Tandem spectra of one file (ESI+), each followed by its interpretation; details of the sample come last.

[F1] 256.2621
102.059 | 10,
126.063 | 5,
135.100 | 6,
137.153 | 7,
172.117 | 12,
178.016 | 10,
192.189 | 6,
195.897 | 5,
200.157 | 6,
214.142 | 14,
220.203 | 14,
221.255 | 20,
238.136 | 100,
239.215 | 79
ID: Tentative composition C16H34NO+. Some main peaks are unassigned, so the spectrum may be mixed. Eluted at 44.4 min.

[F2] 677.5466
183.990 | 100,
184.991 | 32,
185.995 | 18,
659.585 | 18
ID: Reads as inorganic or metal-containing ion. This scan alone may not settle the call. Eluted at 44.4 min.

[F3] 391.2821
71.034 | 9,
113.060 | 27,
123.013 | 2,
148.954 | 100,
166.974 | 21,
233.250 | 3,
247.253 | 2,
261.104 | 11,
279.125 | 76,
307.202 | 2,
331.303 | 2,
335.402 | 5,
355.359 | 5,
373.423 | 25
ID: Tentative composition C24H39O4+. Some main peaks are unassigned, so the spectrum may be mixed. Eluted at 44.5 min.

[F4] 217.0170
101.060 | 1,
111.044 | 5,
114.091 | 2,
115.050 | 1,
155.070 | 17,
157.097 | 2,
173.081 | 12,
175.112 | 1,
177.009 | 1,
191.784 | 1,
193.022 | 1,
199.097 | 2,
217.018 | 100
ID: Small ions: 111.044 C6H7O2+. Formula: undetermined. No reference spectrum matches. Eluted at 44.6 min.

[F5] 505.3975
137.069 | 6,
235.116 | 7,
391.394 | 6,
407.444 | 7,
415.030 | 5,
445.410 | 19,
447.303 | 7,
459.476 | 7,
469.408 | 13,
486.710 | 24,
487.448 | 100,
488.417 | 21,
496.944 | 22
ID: Tentative composition C30H53N2O4+. This scan alone may not settle the call. Eluted at 44.6 min.

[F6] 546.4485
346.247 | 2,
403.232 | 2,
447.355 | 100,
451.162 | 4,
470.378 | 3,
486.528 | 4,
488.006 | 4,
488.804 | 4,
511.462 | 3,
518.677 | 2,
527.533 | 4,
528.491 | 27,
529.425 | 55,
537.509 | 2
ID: The ion is C34H60NO4+. This scan alone may not settle the call. Eluted at 45.1 min.

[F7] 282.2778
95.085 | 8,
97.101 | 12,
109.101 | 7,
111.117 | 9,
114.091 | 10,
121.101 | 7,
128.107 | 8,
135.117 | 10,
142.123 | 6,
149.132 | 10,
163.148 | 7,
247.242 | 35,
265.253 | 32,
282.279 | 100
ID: Tentatively the lipid FA 18:1 amide (C18H35NO, [M+H]+). Eluted at 45.1 min.
Annotated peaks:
m/z 282.279 C18H36NO+ (precursor)
m/z 265.253 C18H33O+ (loss of NH3)
m/z 247.242 C18H31+ (loss of H2O + NH3)
m/z 149.132 C11H17+ (loss of C7H19NO)
m/z 142.123 C8H16NO+ (loss of C10H20)
m/z 135.117 C10H15+ (loss of C8H21NO)
m/z 128.107 C7H14NO+ (loss of C11H22)
m/z 121.101 C9H13+ (loss of C9H23NO)
m/z 114.091 C6H12NO+ (loss of C12H24)
m/z 111.117 C8H15+ (loss of C10H21NO)
m/z 109.101 C8H13+ (loss of C10H23NO)
m/z 97.101 C7H13+ (loss of C11H23NO)
m/z 95.085 C7H11+ (loss of C11H25NO)

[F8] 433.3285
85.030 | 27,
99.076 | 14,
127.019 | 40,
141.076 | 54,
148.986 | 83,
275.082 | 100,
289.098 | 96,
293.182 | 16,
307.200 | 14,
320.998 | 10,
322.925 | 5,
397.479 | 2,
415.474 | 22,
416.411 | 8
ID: Tentative composition C27H45O4+. This scan alone may not settle the call. Some main peaks are unassigned, so the spectrum may be mixed. Eluted at 45.4 min.

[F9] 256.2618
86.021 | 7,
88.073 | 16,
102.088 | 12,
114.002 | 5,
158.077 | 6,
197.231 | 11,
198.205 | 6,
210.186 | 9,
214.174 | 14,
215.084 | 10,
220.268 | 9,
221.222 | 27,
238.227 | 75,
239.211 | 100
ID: The ion is C16H34NO+. This scan alone may not settle the call. Some main peaks are unassigned, so the spectrum may be mixed. Eluted at 45.5 min.

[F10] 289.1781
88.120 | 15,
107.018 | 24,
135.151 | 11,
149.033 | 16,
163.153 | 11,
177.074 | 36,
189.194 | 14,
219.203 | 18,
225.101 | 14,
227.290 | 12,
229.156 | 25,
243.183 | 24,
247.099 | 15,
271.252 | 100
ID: Tentative composition C18H25O3+. This scan alone may not settle the call. Some main peaks are unassigned, so the spectrum may be mixed. Eluted at 45.6 min.

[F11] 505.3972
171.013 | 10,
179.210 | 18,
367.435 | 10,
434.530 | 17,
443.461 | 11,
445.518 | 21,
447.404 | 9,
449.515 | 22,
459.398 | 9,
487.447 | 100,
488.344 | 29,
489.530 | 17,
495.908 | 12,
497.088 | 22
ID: Tentative composition C30H53N2O4+. This scan alone may not settle the call. Eluted at 45.7 min.

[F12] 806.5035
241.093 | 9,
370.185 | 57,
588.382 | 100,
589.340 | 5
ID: C48H69N3NaO6+; most likely C48H69N3O6 as [M+Na]+. No structure assigned. Likely class: Benzene and substituted derivatives. This scan alone may not settle the call. Eluted at 45.8 min.
Annotated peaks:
m/z 589.340 C37H46N2NaO3+
m/z 370.185 C19H27N2NaO4+•
Possible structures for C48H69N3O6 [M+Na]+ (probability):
Irganox 3114, CC(C)(C)c1cc(Cn2c(=O)n(Cc3cc(C(C)(C)C)c(O)c(C(C)(C)C)c3)c(=O)n(Cc3cc(C(C)(C)C)c(O)c(C(C)(C)C)c3)c2=O)cc(C(C)(C)C)c1O, p=30%
none of these, p=70%

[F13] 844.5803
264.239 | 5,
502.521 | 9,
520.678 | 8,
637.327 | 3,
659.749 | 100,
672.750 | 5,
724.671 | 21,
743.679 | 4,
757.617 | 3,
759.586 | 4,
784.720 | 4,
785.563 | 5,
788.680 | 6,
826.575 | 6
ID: Tentative composition C49H83NO8P+. This scan alone may not settle the call. Some main peaks are unassigned, so the spectrum may be mixed. Eluted at 45.8 min.

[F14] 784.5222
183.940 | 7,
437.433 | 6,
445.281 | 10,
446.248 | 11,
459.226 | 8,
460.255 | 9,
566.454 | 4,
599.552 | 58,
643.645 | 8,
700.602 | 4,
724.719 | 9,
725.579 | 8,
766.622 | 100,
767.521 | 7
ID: Tentative composition C48H70N3O6+. Another ion of the same compound would help confirm this. Some main peaks are unassigned, so the spectrum may be mixed. Eluted at 45.9 min.

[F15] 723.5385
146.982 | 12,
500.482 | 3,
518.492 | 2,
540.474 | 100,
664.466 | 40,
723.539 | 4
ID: Tentatively the lipid SM 34:2;O2 (C39H77N2O6P, [M+Na]+). Eluted at 46.0 min.
Annotated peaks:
m/z 723.539 C39H77N2NaO6P+ (precursor)
m/z 664.466 C36H68NNaO6P+ (loss of C3H9N)
m/z 540.474 C34H63NNaO2+ (loss of C5H14NO4P)
m/z 146.982 C2H5NaO4P+

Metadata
Organism or sample type: Homo sapiens
MS platform: LTQ Orbitrap Velos
Preparation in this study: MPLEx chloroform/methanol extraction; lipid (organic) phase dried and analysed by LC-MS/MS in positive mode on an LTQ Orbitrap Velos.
Method: lipidomics, positive mode
Time: 12 hours
Treatment: mock infection
Material: Calu-3 2B4 cells
Project: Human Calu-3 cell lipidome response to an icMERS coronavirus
